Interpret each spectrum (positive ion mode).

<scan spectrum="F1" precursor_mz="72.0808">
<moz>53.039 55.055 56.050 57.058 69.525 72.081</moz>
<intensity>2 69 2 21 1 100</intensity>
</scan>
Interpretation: The ion is C4H10N+. Confidence 1.00. RT 3.9 min.
Annotated peaks: 55.055: C4H7+ (NH3 lost) | 72.081: C4H10N+ (precursor)

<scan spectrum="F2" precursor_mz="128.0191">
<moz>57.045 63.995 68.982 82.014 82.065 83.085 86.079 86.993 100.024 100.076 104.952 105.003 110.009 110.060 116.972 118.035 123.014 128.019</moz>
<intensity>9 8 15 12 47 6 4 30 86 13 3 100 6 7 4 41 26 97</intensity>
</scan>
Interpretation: Reads as magnesium adduct ion (MgC3H6NO3+). Confidence 0.67. RT 3.9 min.

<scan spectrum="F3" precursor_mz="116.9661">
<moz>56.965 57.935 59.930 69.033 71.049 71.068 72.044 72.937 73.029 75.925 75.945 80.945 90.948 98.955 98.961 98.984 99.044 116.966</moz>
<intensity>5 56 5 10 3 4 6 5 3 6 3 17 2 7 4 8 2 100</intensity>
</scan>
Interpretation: Likely inorganic or metal-containing ion. Confidence 0.80. RT 3.9 min.

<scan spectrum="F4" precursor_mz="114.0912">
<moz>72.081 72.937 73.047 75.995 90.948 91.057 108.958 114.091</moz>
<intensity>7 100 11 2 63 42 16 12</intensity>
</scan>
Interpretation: The ion is C6H12NO+. This ion alone may not settle the call. Some main peaks are unassigned, so the spectrum may be mixed. RT 3.9 min.

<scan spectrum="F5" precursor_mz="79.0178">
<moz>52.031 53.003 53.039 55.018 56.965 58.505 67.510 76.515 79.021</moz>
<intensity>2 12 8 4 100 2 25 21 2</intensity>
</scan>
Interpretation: The ion is C5H3O+. This ion alone may not settle the call. Some main peaks are unassigned, so the spectrum may be mixed. RT 3.9 min.

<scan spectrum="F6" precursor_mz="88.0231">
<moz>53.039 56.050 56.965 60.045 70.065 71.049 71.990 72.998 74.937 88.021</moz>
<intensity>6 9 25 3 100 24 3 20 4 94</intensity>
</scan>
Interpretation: Fragments with one fitting formula: 56.050 C3H6N+. RT 3.9 min.

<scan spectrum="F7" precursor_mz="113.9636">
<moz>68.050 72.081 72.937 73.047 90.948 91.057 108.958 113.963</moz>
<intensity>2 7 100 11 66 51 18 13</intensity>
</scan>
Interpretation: Reads as iron adduct ion (FeC2H4NO+). Confidence 0.97. RT 3.9 min.

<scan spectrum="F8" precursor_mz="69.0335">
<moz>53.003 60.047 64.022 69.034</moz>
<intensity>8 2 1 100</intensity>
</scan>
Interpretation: Ion formula probably C4H5O+. A better scan would help confirm this. Confidence 0.80. RT 3.9 min.
Possible structures for C4H6O2 [M+H-H2O]+ (probability): Crotonic acid, CC=CC(=O)O 0.09 | Methacrylic acid, C=C(C)C(=O)O 0.05 | none of these 0.86
Annotated peaks: 53.003: C3HO+ (CH4 lost) | 69.034: C4H5O+ (precursor)

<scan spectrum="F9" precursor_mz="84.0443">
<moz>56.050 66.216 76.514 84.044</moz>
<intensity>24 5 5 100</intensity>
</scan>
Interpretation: Ion C4H6NO+, likely [M+H]+ of C4H5NO; structure open. A better scan would help confirm this. Confidence 0.84. RT 3.9 min.
Annotated peaks: 56.050: C3H6N+ (CO lost) | 84.044: C4H6NO+ (precursor)

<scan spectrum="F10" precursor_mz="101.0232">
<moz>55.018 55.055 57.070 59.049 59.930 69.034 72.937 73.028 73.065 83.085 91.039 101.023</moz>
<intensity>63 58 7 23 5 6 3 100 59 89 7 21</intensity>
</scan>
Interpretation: Ion formula probably C4H5O3+. Some main peaks are unassigned, so the spectrum may be mixed. RT 3.9 min.

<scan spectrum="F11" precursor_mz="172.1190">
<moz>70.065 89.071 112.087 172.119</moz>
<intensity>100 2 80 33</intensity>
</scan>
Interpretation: Ion C6H14N5O+, likely [M+H]+ of C6H13N5O; structure open. Confidence 0.87. RT 3.9 min.
Annotated peaks: 70.065: C4H8N+ | 112.087: C5H10N3+ (CH4N2O lost) | 172.119: C6H14N5O+ (precursor)

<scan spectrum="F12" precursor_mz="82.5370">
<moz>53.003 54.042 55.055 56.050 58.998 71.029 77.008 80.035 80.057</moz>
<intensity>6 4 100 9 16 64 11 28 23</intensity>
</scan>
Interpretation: Unassigned. RT 4.0 min.

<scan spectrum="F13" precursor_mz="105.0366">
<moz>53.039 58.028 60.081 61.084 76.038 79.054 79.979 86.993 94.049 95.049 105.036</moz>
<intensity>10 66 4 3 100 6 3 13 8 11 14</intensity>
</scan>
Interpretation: The ion is C4H9OS+. A better scan would help confirm this. Some main peaks are unassigned, so the spectrum may be mixed. RT 4.0 min.

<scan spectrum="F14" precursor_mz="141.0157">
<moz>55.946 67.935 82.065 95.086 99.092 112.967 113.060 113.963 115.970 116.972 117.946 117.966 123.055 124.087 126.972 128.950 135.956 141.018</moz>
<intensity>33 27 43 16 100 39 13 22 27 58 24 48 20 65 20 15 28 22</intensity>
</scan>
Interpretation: Likely inorganic or metal-containing ion. A better scan would help confirm this. Confidence 0.78. RT 4.0 min.

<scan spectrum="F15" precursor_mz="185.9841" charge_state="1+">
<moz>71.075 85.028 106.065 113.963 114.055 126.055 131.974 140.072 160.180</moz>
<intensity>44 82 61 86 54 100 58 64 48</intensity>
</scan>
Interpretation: Reads as iron adduct ion (FeC5H8NO3+). A better scan would help confirm this. Confidence 0.89. RT 4.0 min.

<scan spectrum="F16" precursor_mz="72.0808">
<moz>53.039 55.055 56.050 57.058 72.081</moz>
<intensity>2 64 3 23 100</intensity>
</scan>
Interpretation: Ion C4H10N+, likely [M+H]+ of C4H9N; structure open. Confidence 0.86. RT 4.0 min.
Annotated peaks: 55.055: C4H7+ (NH3 lost) | 56.050: C3H6N+ (CH4 lost) | 72.081: C4H10N+ (precursor)

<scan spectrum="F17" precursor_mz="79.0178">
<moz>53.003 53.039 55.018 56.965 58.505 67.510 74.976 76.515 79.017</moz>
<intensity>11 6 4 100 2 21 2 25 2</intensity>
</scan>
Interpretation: The ion is C5H3O+. This ion alone may not settle the call. Some main peaks are unassigned, so the spectrum may be mixed. RT 4.0 min.

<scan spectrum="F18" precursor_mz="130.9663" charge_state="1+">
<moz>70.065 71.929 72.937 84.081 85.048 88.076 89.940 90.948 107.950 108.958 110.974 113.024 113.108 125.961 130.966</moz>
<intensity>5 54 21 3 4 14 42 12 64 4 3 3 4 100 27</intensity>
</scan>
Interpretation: Likely inorganic or metal-containing ion. Confidence 0.80. RT 4.1 min.

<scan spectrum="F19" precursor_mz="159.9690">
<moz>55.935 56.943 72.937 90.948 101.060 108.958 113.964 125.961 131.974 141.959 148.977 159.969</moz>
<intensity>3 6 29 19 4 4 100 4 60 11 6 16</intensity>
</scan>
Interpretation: Likely inorganic or metal-containing ion. Confidence 0.80. RT 4.1 min.

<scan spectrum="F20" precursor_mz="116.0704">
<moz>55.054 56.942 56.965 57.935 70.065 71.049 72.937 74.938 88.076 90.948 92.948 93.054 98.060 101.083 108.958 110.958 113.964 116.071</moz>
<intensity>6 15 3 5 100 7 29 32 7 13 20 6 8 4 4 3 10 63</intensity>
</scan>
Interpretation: Likely Proline, O=C(O)C1CCCN1 (C5H9NO2, [M+H]+). RT 4.1 min.

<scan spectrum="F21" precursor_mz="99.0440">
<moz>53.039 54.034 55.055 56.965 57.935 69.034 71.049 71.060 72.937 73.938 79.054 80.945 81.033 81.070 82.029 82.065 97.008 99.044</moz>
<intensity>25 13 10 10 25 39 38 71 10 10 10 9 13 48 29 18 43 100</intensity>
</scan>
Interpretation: The ion is C5H7O2+. RT 4.1 min.

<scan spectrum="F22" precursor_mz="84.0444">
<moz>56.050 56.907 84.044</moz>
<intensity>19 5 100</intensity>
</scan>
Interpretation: Ion C4H6NO+, likely [M+H]+ of C4H5NO; structure open. A better scan would help confirm this. Confidence 0.75. RT 4.1 min.
Annotated peaks: 56.050: C3H6N+ (CO lost) | 84.044: C4H6NO+ (precursor)

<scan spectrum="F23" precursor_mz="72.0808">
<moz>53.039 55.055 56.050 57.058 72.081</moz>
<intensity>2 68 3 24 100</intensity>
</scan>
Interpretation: Ion C4H10N+, likely [M+H]+ of C4H9N; structure open. Confidence 0.92. RT 4.1 min.
Possible structures (probability): Pyrrolidine, C1CCNC1 as [M+H]+ 0.38 | 1-amino-2-methylpropan-2-ol, CC(C)(O)CN as [M+H-H2O]+ 0.05 | none of these 0.57
Annotated peaks: 55.055: C4H7+ (NH3 lost) | 72.081: C4H10N+ (precursor)

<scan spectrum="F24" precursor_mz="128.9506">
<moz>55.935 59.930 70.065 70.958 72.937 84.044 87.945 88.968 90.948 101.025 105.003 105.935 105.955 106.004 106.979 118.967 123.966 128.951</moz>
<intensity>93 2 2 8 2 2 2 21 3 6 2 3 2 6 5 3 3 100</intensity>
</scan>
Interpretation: Likely inorganic or metal-containing ion. Confidence 0.80. RT 4.1 min.

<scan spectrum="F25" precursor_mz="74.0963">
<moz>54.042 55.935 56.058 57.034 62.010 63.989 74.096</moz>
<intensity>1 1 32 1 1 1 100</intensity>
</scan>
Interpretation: The ion is C4H12N+. RT 4.2 min.

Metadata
Species: Homo sapiens
Method: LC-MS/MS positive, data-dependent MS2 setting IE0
Material: serum (reference material SRM 971)
Project: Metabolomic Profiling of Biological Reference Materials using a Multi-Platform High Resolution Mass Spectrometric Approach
